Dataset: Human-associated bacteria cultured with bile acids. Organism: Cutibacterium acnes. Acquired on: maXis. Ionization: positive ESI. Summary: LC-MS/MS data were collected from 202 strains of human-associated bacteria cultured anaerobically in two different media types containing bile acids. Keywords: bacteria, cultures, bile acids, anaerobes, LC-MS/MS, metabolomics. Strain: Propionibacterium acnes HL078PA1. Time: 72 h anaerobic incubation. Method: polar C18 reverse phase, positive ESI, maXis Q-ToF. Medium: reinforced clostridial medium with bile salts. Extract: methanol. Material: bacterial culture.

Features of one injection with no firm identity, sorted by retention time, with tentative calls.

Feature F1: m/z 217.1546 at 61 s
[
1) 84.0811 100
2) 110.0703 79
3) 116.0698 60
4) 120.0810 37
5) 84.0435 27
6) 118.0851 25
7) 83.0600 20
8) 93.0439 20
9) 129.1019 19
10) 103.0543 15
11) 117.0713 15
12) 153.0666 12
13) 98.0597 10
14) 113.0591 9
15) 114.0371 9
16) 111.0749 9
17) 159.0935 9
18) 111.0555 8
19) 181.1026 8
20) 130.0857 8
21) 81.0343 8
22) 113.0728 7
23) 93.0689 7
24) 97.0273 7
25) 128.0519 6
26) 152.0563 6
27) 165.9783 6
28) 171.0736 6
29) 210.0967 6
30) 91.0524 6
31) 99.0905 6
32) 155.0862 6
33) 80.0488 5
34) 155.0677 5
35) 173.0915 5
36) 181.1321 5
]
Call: [M+H]+ of C10H20N2O3; a weak lead is Ornithine-C5:0, CCCCC(=O)NC(CCCN)C(=O)O or something close to it. Likely class: Carboxylic acids and derivatives.
Chance of each structure for C10H20N2O3 [M+H]+: 0.14 Lys-C4:0, CCCC(=O)NC(CCCCN)C(=O)O; 0.04 Ornithine-C5:0, CCCCC(=O)NC(CCCN)C(=O)O; 0.82 none of these
Peak assignments: 181.1321 C10H17N2O+; 173.0915 C7H13N2O3+; 130.0857 C6H12NO2+; 129.1019 C6H13N2O+; 120.0810 C8H10N+; 118.0851 C5H12NO2+; 116.0698 C5H10NO2+; 113.0591 C6H9O2+; 111.0555 C5H7N2O+; 103.0543 C8H7+; 99.0905 C5H11N2+; 98.0597 C5H8NO+; 97.0273 C5H5O2+; 93.0689 C7H9+; 93.0439 C5H5N2+; 84.0811 C5H10N+; 84.0435 C4H6NO+; 83.0600 C4H7N2+; 80.0488 C5H6N+

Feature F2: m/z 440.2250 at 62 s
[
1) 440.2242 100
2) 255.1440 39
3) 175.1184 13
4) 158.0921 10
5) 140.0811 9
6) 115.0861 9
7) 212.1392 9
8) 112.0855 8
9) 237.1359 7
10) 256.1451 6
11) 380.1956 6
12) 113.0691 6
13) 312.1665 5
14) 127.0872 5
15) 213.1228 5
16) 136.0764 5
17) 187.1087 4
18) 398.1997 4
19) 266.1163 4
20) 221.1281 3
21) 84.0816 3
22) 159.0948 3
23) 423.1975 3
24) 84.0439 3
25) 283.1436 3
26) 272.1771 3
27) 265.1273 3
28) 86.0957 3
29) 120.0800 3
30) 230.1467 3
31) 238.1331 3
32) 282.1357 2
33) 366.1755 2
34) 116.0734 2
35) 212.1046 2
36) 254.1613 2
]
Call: C18H30N7O6+; most likely C18H29N7O6 as [M+H]+. No structure assigned. Likely class: Polypeptides.
Chance of each structure for C18H29N7O6 [M+H]+: 0.16 N=C(N)NCCCC(NC(=O)C1CCCN1C(=O)CNC(=O)C1CCC(=O)N1)C(=O)O (in silico); 0.84 none of these
Peak assignments: 440.2242 C18H30N7O6+ (precursor); 423.1975 C18H27N6O6+; 398.1997 C17H28N5O6+; 366.1755 C16H24N5O5+; 312.1665 C13H22N5O4+; 255.1440 C11H19N4O3+; 254.1613 C11H20N5O2+; 238.1331 C15H16N3+; 237.1359 C13H19NO3+•; 221.1281 C12H17N2O2+; 213.1228 C10H17N2O3+; 212.1392 C10H18N3O2+; 187.1087 C11H13N3+•; 175.1184 C6H15N4O2+; 158.0921 C6H12N3O2+; 140.0811 C6H10N3O+; 127.0872 C6H11N2O+; 120.0800 C8H10N+; 115.0861 C5H11N2O+; 86.0957 C5H12N+; 84.0439 C4H6NO+

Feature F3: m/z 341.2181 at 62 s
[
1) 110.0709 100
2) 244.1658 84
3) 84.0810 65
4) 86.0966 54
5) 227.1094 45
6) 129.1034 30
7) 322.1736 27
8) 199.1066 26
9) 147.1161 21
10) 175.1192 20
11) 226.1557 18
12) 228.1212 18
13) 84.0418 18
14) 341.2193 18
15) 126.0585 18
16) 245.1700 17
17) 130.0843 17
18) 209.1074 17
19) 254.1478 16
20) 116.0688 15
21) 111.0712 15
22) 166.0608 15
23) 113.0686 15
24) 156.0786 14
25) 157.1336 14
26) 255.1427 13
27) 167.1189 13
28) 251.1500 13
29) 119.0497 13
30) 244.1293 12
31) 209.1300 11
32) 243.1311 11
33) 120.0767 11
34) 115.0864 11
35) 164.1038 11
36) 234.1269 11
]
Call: C16H29N4O4+; most likely C16H28N4O4 as [M+H]+. No structure assigned. A better scan would help confirm this.
Chance of each structure for C16H28N4O4 [M+H]+: 0.18 prolylprolyllysine, NCCCCC(NC(=O)C1CCCN1C(=O)C1CCCN1)C(=O)O; 0.82 none of these
Peak assignments: 341.2193 C16H29N4O4+ (precursor); 254.1478 C12H20N3O3+; 251.1500 C12H19N4O2+; 244.1658 C11H22N3O3+; 244.1293 C10H18N3O4+; 209.1074 C14H13N2+; 199.1066 C9H15N2O3+; 175.1192 C6H15N4O2+; 166.0608 C7H8N3O2+; 157.1336 C8H17N2O+; 147.1161 C11H15+; 120.0767 C3H10N3O2+; 119.0497 C8H7O+; 115.0864 C5H11N2O+; 110.0709 C5H8N3+; 86.0966 C5H12N+; 84.0810 C5H10N+

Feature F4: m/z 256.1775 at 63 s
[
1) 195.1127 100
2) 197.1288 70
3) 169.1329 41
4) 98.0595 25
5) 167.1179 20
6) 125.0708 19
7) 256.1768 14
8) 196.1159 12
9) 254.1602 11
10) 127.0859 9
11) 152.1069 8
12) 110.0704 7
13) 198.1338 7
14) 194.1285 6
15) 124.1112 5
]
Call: Tentative composition C11H22N5O2+. Likely class: Carboxylic acids and derivatives.
Chance of each structure for C11H21N5O2 [M+H]+: 0.16 CC(C)C1NC(=O)C(CCCNC(=N)N)NC1=O (in silico); 0.84 none of these
Peak assignments: 256.1768 C11H22N5O2+ (precursor); 197.1288 C10H17N2O2+; 195.1127 C10H15N2O2+; 194.1285 C10H16N3O+; 169.1329 C9H17N2O+; 167.1179 C9H15N2O+; 152.1069 C9H14NO+; 127.0859 C6H11N2O+; 125.0708 C6H9N2O+; 124.1112 C8H14N+; 110.0704 C5H8N3+; 98.0595 C5H8NO+

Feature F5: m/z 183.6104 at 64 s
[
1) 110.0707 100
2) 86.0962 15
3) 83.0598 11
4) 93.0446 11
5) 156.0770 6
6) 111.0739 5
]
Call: No confident match or formula.

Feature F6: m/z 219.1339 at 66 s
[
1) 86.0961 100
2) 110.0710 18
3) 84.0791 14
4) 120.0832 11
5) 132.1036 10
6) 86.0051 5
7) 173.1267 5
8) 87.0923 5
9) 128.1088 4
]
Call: C9H19N2O4+; most likely C9H18N2O4 as [M+H]+. No structure assigned.
Peak assignments: 87.0923 C4H11N2+; 86.0961 C5H12N+

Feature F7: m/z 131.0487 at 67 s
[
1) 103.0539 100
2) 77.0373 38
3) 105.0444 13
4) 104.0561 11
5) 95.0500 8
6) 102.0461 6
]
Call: Ion formula C9H7O+; adduct and structure open. A better scan would help confirm this.
Peak assignments: 103.0539 C8H7+

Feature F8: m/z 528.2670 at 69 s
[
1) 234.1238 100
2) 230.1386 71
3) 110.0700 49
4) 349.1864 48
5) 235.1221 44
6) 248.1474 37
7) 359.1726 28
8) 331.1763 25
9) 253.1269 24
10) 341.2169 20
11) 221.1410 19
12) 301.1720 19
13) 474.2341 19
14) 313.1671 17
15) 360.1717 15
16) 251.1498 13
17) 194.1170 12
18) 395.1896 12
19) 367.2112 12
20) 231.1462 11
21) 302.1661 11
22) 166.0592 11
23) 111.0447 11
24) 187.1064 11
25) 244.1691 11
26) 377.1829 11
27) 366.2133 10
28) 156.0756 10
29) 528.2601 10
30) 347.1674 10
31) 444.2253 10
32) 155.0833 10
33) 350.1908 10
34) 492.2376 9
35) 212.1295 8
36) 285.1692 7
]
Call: C23H38N5O9+; most likely C23H37N5O9 as [M+H]+. No structure assigned.
Chance of each structure for C23H37N5O9 [M+H]+: 0.17 CC(C)CC(NCC(=O)C(O)C(O)C(O)CO)C(=O)NC(Cc1cnc[nH]1)C(=O)N1CCCC1C(=O)O (in silico); 0.03 CCC(C)C(NCC(=O)C(O)C(O)C(O)CO)C(=O)NC(Cc1cnc[nH]1)C(=O)N1CCCC1C(=O)O (in silico); 0.80 none of these
Peak assignments: 528.2601 C23H38N5O9+ (precursor); 474.2341 C23H32N5O6+; 444.2253 C22H30N5O5+; 395.1896 C18H27N4O6+; 366.2133 C17H28N5O4+; 360.1717 C10H26N5O9+; 359.1726 C20H25NO5+•; 331.1763 C17H23N4O3+; 313.1671 C19H23NO3+•; 302.1661 C8H24N5O7+; 301.1720 C9H25N4O7+; 253.1269 C10H21O7+; 251.1498 C12H19N4O2+; 244.1691 C16H22NO+; 235.1221 C16H15N2+; 234.1238 C12H16N3O2+; 221.1410 C13H19NO2+•; 194.1170 C11H16NO2+; 187.1064 C8H15N2O3+; 156.0756 C6H10N3O2+; 110.0700 C5H8N3+

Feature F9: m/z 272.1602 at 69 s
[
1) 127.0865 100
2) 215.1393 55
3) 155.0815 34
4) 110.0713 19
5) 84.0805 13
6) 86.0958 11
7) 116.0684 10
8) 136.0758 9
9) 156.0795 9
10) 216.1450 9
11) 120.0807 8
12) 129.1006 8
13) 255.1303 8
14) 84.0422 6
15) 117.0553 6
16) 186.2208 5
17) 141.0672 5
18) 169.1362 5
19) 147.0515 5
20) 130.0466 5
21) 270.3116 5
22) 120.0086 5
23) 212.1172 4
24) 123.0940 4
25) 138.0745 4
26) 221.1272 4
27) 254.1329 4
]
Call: [M+H]+ of C12H21N3O4; a weak lead is Gly-Pro-Val, CC(C)C(NC(=O)C1CCCN1C(=O)CN)C(=O)O or something close to it.
Chance of each structure for C12H21N3O4 [M+H]+: 0.64 Gly-Pro-Val, CC(C)C(NC(=O)C1CCCN1C(=O)CN)C(=O)O; 0.36 none of these
Peak assignments: 215.1393 C10H19N2O3+; 156.0795 C11H10N+; 155.0815 C7H11N2O2+; 136.0758 C8H10NO+; 127.0865 C6H11N2O+; 120.0807 C8H10N+; 110.0713 C5H8N3+; 86.0958 C5H12N+; 84.0805 C5H10N+

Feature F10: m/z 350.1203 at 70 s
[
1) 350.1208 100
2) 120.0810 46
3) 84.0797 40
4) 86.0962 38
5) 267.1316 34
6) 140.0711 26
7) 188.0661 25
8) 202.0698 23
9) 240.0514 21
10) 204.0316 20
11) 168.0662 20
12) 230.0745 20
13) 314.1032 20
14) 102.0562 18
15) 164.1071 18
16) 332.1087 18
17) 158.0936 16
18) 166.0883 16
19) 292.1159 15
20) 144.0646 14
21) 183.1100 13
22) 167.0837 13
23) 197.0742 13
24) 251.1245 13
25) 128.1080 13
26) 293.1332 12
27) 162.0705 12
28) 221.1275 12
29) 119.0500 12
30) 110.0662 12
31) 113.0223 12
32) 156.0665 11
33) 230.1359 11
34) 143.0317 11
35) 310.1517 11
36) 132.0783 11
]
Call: Tentative composition C15H21NNaO7+. A better scan would help confirm this.

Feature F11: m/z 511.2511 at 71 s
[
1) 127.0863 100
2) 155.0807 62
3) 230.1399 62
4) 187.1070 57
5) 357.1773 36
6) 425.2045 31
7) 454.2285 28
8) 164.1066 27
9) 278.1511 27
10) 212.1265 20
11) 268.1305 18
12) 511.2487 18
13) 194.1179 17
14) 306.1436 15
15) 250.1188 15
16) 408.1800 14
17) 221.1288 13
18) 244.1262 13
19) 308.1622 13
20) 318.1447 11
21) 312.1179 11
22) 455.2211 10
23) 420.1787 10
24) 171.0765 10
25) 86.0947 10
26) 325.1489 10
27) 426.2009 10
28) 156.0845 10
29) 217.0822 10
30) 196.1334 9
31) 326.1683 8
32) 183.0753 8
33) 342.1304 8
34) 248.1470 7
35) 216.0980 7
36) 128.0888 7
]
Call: [M+H]+ of C22H34N6O8; a weak lead is CC(NC(=O)C1CCCN1C(=O)CNC(=O)C1CC(O)CN1C(=O)C1CCCN1C(=O)CN)C(=O)O or something close to it.
Chance of each structure for C22H34N6O8 [M+H]+: 0.68 CC(NC(=O)C1CCCN1C(=O)CNC(=O)C1CC(O)CN1C(=O)C1CCCN1C(=O)CN)C(=O)O; 0.32 none of these
Peak assignments: 511.2487 C22H35N6O8+ (precursor); 455.2211 C19H31N6O7+; 454.2285 C20H32N5O7+; 325.1489 C14H21N4O5+; 318.1447 C16H20N3O4+; 312.1179 C13H18N3O6+; 306.1436 C15H20N3O4+; 250.1188 C12H16N3O3+; 244.1262 C8H16N6O3+•; 230.1399 C12H16N5+; 221.1288 C12H17N2O2+; 216.0980 C8H14N3O4+; 212.1265 C11H18NO3+; 196.1334 C11H18NO2+; 194.1179 C11H16NO2+; 187.1070 C8H15N2O3+; 183.0753 C8H11N2O3+; 171.0765 C7H11N2O3+; 164.1066 C10H14NO+; 155.0807 C7H11N2O2+; 127.0863 C6H11N2O+

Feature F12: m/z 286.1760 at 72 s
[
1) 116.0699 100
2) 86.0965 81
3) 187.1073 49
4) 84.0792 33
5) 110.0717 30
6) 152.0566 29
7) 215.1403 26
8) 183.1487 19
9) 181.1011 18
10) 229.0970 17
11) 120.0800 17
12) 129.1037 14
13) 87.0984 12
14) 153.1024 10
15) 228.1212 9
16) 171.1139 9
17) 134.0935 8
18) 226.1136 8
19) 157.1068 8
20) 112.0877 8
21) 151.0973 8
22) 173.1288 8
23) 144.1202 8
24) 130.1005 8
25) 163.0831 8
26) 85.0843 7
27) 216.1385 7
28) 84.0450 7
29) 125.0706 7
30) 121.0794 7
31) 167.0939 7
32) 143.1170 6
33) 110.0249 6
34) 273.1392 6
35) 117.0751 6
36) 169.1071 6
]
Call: C13H24N3O4+; most likely C13H23N3O4 as [M+H]+. No structure assigned.
Chance of each structure for C13H23N3O4 [M+H]+: 0.22 CC(C)CC(N)C(=O)NCC(=O)N1CCCC1C(=O)O; 0.11 Ile-Gly-Pro, CCC(C)C(N)C(=O)NCC(=O)N1CCCC1C(=O)O; 0.10 Gly-Leu-Pro, CC(C)CC(NC(=O)CN)C(=O)N1CCCC1C(=O)O; 0.06 Gly-Ile-Pro, CCC(C)C(NC(=O)CN)C(=O)N1CCCC1C(=O)O; 0.51 none of these
Peak assignments: 228.1212 C11H18NO4+; 215.1403 C13H17N3+•; 187.1073 C8H15N2O3+; 183.1487 C10H19N2O+; 173.1288 C8H17N2O2+; 153.1024 C8H13N2O+; 152.0566 C7H8N2O2+•; 143.1170 C7H15N2O+; 125.0706 C6H9N2O+; 120.0800 C8H10N+; 116.0699 C5H10NO2+; 110.0717 C5H8N3+; 86.0965 C5H12N+; 84.0450 C4H6NO+

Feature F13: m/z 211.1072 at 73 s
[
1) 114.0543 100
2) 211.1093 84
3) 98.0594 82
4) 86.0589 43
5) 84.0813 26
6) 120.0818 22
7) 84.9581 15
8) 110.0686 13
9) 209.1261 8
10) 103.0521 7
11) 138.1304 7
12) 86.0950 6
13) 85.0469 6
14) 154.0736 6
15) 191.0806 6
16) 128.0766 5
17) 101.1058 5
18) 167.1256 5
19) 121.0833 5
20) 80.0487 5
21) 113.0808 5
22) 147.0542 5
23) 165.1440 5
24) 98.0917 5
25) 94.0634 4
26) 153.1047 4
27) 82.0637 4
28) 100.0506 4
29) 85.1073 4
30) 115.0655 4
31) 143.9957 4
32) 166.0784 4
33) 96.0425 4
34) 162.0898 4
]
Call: By mass alone: 114.0543 C5H8NO2+, 86.0589 C4H8NO+, 84.0813 C5H10N+, 80.0487 C5H6N+. Formula candidates: C10H15N2O3+, score 0.29.

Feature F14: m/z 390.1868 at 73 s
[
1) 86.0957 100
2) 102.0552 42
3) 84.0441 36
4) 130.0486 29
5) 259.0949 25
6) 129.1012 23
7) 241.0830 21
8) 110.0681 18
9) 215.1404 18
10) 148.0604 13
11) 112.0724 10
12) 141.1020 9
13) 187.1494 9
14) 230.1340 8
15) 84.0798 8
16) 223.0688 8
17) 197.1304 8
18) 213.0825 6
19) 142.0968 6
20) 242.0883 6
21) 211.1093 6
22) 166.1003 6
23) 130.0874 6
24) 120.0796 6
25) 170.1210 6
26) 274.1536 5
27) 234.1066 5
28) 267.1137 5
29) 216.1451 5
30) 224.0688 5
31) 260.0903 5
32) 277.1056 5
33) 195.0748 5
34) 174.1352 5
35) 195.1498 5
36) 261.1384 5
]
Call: C16H28N3O8+; most likely C16H27N3O8 as [M+H]+. No structure assigned.
Chance of each structure for C16H27N3O8 [M+H]+: 0.22 Leu-Glu-Glu, CC(C)CC(N)C(=O)NC(CCC(=O)O)C(=O)NC(CCC(=O)O)C(=O)O; 0.18 Ile-Glu-Glu, CCC(C)C(N)C(=O)NC(CCC(=O)O)C(=O)NC(CCC(=O)O)C(=O)O; 0.08 Glu-Ile-Glu, CCC(C)C(NC(=O)C(N)CCC(=O)O)C(=O)NC(CCC(=O)O)C(=O)O; 0.04 Glu-Leu-Glu, CC(C)CC(NC(=O)C(N)CCC(=O)O)C(=O)NC(CCC(=O)O)C(=O)O; 0.04 CCCCC(N)C(=O)NC(CCC(=O)O)C(=O)NC(CCC(=O)O)C(=O)O; 0.44 none of these
Peak assignments: 277.1056 C15H17O5+; 274.1536 C15H20N3O2+; 260.0903 C14H14NO4+; 259.0949 C15H15O4+; 241.0830 C13H11N3O2+•; 234.1066 C8H16N3O5+; 215.1404 C13H17N3+•; 195.0748 C9H11N2O3+; 148.0604 C5H10NO4+; 142.0968 C6H12N3O+; 141.1020 C7H13N2O+; 130.0486 C5H8NO3+; 129.1012 C6H13N2O+; 120.0796 C8H10N+; 102.0552 C4H8NO2+; 86.0957 C5H12N+; 84.0798 C5H10N+; 84.0441 C4H6NO+

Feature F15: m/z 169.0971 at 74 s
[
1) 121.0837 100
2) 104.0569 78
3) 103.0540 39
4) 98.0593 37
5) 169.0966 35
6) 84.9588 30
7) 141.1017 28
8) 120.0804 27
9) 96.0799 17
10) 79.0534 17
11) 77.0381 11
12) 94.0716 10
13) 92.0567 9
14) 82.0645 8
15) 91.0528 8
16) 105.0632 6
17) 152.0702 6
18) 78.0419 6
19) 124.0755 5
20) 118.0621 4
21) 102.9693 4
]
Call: Tentative composition C8H13N2O2+.

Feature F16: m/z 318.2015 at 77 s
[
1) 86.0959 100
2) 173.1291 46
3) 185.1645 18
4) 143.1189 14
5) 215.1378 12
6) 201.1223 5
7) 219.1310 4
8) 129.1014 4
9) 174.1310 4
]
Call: C14H28N3O5+; most likely C14H27N3O5 as [M+H]+. No structure assigned.
Chance of each structure for C14H27N3O5 [M+H]+: 0.07 Val-Leu-Ser, CC(C)CC(NC(=O)C(N)C(C)C)C(=O)NC(CO)C(=O)O; 0.04 Leu-Ser-Val, CC(C)CC(N)C(=O)NC(CO)C(=O)NC(C(=O)O)C(C)C; 0.04 Ser-Leu-Val, CC(C)CC(NC(=O)C(N)CO)C(=O)NC(C(=O)O)C(C)C; 0.03 Val-Ile-Ser, CCC(C)C(NC(=O)C(N)C(C)C)C(=O)NC(CO)C(=O)O; 0.82 none of these
Peak assignments: 215.1378 C10H19N2O3+; 201.1223 C9H17N2O3+; 185.1645 C10H21N2O+; 129.1014 C6H13N2O+; 86.0959 C5H12N+
